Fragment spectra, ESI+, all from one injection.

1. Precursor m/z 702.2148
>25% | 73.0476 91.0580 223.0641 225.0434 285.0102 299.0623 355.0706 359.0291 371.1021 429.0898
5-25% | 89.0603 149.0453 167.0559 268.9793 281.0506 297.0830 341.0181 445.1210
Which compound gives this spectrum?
Reads as siloxane background ion. Observed at 17.5 min.

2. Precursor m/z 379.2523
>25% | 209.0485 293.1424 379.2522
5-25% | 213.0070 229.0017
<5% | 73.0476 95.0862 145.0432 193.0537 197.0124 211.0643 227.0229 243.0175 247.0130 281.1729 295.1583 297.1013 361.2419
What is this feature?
Tentative formulas, best first: C19H39O5S+ 0.43. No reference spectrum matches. Observed at 17.6 min.

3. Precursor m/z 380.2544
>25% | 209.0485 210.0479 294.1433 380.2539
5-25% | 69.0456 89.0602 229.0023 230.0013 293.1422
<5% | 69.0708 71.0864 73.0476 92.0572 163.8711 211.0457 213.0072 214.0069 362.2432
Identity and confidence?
Low-mass fragments fit 89.0602 C4H9O2+, 69.0456 C3H5N2+. Formula: undetermined. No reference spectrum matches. Observed at 17.6 min.

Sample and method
Mass spectrometer: Q Exactive
Sample metadata: run type: blank
Study: Tiny Earth JGI strains Batch 1
